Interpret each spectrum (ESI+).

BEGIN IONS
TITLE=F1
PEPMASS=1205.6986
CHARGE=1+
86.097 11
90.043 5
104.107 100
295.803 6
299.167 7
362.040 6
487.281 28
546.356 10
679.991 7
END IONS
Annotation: By mass alone: 104.107 C5H14NO+, 86.097 C5H12N+. No confident formula. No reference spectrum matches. Eluted at 410 s.

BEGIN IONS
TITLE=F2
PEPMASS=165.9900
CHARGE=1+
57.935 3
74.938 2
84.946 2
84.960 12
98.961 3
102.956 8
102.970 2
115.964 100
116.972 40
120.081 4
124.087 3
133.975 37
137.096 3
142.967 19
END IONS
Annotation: Reads as inorganic or metal-containing ion. Estimated probability 0.80. Eluted at 421 s.

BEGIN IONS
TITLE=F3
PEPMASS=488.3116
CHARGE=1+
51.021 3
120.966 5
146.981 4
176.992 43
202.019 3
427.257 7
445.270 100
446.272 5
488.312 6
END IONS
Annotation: Likely the lipid LPE O-18:1 (C23H48NO6P, [M+Na]+). Estimated probability 0.72. Eluted at 415 s.
Assigned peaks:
488.312: precursor
445.270: C21H43NaO6P+ (loss of C2H5N)
176.992: C3H7NaO5P+
146.981: C2H5NaO4P+

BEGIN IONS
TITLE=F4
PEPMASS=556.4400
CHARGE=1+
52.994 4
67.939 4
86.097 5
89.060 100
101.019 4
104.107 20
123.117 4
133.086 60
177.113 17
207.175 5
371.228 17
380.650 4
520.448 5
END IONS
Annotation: Likely Octaethylene glycol monododecyl ether, CCCCCCCCCCCCOCCOCCOCCOCCOCCOCCOCCOCCO or a close isomer (C28H58O9, [M+NH4]+). Likely class: Organooxygen compounds. Estimated probability 0.73. Eluted at 412 s.
Possible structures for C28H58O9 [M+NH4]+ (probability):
Octaethylene glycol monododecyl ether, CCCCCCCCCCCCOCCOCCOCCOCCOCCOCCOCCOCCO, p=0.73
none of these, p=0.27
Assigned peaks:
371.228: C16H35O9+
207.175: C14H23O+
177.113: C8H17O4+
133.086: C6H13O3+
123.117: C9H15+
89.060: C4H9O2+

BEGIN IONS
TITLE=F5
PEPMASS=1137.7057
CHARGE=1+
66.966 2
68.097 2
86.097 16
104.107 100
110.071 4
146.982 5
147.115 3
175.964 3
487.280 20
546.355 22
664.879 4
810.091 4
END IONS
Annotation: By mass alone: 104.107 C5H14NO+, 86.097 C5H12N+. No confident formula. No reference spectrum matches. Eluted at 410 s.

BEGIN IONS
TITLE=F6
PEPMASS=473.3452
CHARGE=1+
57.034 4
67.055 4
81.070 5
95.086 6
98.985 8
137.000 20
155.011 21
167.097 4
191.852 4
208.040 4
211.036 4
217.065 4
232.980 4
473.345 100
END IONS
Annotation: Tentative composition C24H50NaO7+. Another ion of the same compound would help confirm this. Eluted at 416 s.

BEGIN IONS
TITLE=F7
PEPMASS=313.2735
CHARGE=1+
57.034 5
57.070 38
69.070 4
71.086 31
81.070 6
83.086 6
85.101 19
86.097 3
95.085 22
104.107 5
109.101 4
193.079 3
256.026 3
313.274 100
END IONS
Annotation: Likely the lipid MG 16:0 (C19H38O4, [M+H-H2O]+). Estimated probability 0.81. Eluted at 421 s.
Assigned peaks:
313.274: precursor
109.101: C8H13+
95.085: C7H11+
85.101: C6H13+
83.086: C6H11+
81.070: C6H9+
71.086: C5H11+
69.070: C5H9+
57.070: C4H9+
57.034: C3H5O+

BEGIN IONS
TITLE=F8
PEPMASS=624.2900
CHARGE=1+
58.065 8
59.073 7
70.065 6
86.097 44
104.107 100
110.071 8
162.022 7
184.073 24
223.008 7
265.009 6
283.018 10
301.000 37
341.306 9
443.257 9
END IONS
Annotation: By mass alone: 110.071 C5H8N3+, 104.107 C5H14NO+, 86.097 C5H12N+, 70.065 C4H8N+, 58.065 C3H8N+. No confident formula. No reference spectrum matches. Eluted at 411 s.

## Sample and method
Species: Mus musculus
Mass spectrometer: Q Exactive
Preparation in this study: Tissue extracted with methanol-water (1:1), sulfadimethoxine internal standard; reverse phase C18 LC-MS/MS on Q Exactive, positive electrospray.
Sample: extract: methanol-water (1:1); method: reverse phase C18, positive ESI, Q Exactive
Data set: ABX 3D Mouse Plates 1-16
Keywords: 3DMouse
